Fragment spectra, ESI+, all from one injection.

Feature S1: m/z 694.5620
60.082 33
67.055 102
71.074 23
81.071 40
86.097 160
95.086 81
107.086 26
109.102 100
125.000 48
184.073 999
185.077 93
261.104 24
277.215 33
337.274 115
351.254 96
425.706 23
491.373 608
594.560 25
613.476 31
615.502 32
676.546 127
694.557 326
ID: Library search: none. No confident formula. By mass alone: 109.102 C8H13+, 95.086 C7H11+, 86.097 C5H12N+, 67.055 C5H7+. RT = 16.1 min

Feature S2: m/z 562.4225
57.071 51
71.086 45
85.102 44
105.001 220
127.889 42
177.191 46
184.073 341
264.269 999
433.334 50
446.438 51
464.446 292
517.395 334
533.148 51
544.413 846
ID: A weak lead: CerP 30:1;O2, C30H60NO6P, [M+H]+. RT = 16.1 min

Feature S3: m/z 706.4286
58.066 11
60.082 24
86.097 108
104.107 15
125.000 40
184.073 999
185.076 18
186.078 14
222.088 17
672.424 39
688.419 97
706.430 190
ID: Tentative composition C35H65NO11P+. RT = 16.1 min.
Peak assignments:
- 86.097 = C5H12N+
- 688.419 = C35H63NO10P+ (H2O lost)
- 706.430 = precursor

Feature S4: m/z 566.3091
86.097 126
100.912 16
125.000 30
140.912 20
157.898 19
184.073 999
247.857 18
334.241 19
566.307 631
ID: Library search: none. Tentative formulas, best first: C31H45NNaO7+, score 0.11. By mass alone: 86.097 C5H12N+. RT = 16.1 min

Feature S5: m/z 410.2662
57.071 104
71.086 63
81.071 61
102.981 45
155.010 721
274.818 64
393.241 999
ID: Tentative composition C19H41NO6P+. RT = 16.2 min.
Chance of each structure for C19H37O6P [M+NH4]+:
- CPA(16:0/0:0), CCCCCCCCCCCCCCCC(=O)OCC1COP(=O)(O)O1, p=0.20
- other, p=0.80
Peak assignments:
- 57.071 = C4H9+
- 71.086 = C5H11+
- 81.071 = C6H9+
- 155.010 = C3H8O5P+
- 393.241 = C19H38O6P+ (NH3 lost)

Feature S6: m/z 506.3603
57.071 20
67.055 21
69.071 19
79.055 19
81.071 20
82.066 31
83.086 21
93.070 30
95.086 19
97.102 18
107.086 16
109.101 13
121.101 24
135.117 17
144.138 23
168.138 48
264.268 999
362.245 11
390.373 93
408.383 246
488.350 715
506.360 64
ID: Ion formula C26H53NO6P+; adduct and structure open. RT = 16.2 min

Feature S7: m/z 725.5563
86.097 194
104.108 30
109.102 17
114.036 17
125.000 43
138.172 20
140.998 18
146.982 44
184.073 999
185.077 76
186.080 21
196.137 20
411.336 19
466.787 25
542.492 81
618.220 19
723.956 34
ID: Likely the lipid SM 36:4;O2 (C41H77N2O6P, [M+H]+). RT = 16.2 min.
Peak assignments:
- 86.097 = C5H12N+

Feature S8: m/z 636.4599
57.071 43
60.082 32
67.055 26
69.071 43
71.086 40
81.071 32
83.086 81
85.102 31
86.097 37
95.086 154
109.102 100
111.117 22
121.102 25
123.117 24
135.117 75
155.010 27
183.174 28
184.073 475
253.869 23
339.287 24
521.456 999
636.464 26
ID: Ion formula C33H67NO8P+; adduct and structure open. RT = 16.2 min

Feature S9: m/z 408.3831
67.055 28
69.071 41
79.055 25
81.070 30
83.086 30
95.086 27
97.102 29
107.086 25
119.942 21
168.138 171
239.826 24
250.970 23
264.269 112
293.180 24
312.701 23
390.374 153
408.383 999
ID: A weak lead: Cer 26:1;O2, C26H51NO3, [M+H-H2O]+. A better scan would help confirm this. RT = 16.3 min.
Peak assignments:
- 67.055 = C5H7+
- 69.071 = C5H9+
- 79.055 = C6H7+
- 81.070 = C6H9+
- 83.086 = C6H11+
- 95.086 = C7H11+
- 97.102 = C7H13+
- 107.086 = C8H11+
- 168.138 = C10H18NO+
- 264.269 = C18H34N+
- 390.374 = C26H48NO+ (H2O lost)
- 408.383 = precursor

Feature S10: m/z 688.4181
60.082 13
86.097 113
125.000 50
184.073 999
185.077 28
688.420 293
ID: Ion C35H63NO10P+, likely [M+H]+ of C35H62NO10P; structure open. RT = 16.3 min.
Peak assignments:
- 86.097 = C5H12N+
- 688.420 = precursor

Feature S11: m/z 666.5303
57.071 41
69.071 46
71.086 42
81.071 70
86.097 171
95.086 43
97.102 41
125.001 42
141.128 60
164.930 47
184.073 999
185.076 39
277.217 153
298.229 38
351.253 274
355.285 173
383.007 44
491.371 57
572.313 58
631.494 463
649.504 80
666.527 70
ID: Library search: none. No confident formula. By mass alone: 141.128 C9H17O+, 86.097 C5H12N+, 81.071 C6H9+. RT = 16.3 min

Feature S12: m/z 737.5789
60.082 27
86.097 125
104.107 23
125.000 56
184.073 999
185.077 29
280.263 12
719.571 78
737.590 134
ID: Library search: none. Tentative formulas, best first: C39H82N2O8P+, score 0.70. If right, neutral C39H81N2O8P, [M+H]+. Under C39H82N2O8P+: fragments: 719.571 C39H80N2O7P+, 86.097 C5H12N+. RT = 16.3 min

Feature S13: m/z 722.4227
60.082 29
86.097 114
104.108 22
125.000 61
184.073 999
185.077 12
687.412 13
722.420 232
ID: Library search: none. Tentative formulas, best first: C35H65NO12P+, score 0.41. By mass alone: 86.097 C5H12N+. RT = 16.3 min

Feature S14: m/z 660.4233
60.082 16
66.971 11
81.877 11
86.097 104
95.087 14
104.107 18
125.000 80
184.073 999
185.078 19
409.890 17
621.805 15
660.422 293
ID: A weak lead: PC 26:2;O2, C34H64NO10P, [M+H-H2O]+. RT = 16.3 min.
Peak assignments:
- 86.097 = C5H12N+
- 660.422 = precursor

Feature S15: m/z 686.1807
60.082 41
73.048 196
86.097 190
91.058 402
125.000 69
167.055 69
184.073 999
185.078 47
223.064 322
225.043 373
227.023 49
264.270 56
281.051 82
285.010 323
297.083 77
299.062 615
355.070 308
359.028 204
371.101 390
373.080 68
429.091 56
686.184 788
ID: Reads as siloxane background ion. RT = 16.4 min

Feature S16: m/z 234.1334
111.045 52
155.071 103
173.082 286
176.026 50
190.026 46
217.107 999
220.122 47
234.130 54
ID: [M+NH4]+ of C10H16O5; probably Lactone G (AA-DEG), O=C1CCCCC(=O)OCCOCCO1 or a near isomer. RT = 16.4 min.
Chance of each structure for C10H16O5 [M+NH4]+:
- Lactone G (AA-DEG), O=C1CCCCC(=O)OCCOCCO1, p=0.42
- other, p=0.58
Peak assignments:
- 111.045 = C6H7O2+
- 155.071 = C8H11O3+ (C2H9NO2 lost)
- 173.082 = C8H13O4+ (C2H7NO lost)
- 217.107 = C10H17O5+ (NH3 lost)

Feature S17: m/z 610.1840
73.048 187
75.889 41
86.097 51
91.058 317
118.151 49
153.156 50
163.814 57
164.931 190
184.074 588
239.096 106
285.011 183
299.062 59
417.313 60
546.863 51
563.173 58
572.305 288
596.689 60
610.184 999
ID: Reads as siloxane background ion. A better scan would help confirm this. RT = 16.5 min

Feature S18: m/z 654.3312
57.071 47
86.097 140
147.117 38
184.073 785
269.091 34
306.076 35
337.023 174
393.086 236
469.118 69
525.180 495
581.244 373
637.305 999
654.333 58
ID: Tentative composition C33H54NO8P2+. RT = 16.5 min

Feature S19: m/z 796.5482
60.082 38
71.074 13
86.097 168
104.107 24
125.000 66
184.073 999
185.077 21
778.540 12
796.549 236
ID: Ion C44H79NO9P+, likely [M+H]+ of C44H78NO9P; structure open. Class: Glycerophospholipids. RT = 16.5 min.
Peak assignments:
- 86.097 = C5H12N+
- 796.549 = precursor

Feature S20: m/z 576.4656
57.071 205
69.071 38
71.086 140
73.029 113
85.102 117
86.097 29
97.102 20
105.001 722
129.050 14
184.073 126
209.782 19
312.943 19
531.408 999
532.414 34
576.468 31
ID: Ion C32H66NO5S+, likely [M+NH4]+ of C32H62O5S; structure open. Class: Carboxylic acids and derivatives. RT = 16.5 min.
Chance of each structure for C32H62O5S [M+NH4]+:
- CCCCCCCCCCCCCOC(=O)CC[S+]([O-])CCC(=O)OCCCCCCCCCCCCC (in silico), p=0.14
- CCCCCCCCCCCCCCOC(=O)CC[S+]([O-])CCC(=O)OCCCCCCCCCCCC (in silico), p=0.03
- CCCCCCCCCCCCOC(=O)CCSCCC(=O)OCCCCCCCCCCCCCCO (in silico), p=0.03
- other, p=0.80
Peak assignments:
- 57.071 = C4H9+
- 71.086 = C5H11+
- 73.029 = C3H5O2+
- 85.102 = C6H13+
- 105.001 = C3H5O2S+
- 576.468 = precursor

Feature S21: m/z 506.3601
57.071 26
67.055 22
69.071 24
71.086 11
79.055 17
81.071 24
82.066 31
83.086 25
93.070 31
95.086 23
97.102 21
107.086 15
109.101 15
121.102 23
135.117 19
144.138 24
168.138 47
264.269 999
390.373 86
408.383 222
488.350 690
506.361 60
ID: Likely the lipid CerP 26:1;O2 (C26H52NO6P, [M+H]+). RT = 16.6 min.
Peak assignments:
- 168.138 = C10H18NO+
- 264.269 = C18H34N+
- 506.361 = precursor

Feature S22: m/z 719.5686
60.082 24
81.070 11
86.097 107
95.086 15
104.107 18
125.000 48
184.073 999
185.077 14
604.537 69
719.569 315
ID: Ion C39H80N2O7P+, likely [M+H]+ of C39H79N2O7P; structure open. RT = 16.6 min.
Peak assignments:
- 86.097 = C5H12N+
- 719.569 = precursor

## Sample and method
Acquired on: Q Exactive
Study design: LC-MS/MS data from mouse whole brain lipid extracts and lipid standard mixes were acquired to support FDR-controlled metabolite annotation for imaging mass spectrometry. The runs differ mainly in collision energy and sample type (brain extract vs standard mix).
Run details: run type: standard; method: reverse phase LC, Q Exactive, positive mode; material: lipid standard mix
Study: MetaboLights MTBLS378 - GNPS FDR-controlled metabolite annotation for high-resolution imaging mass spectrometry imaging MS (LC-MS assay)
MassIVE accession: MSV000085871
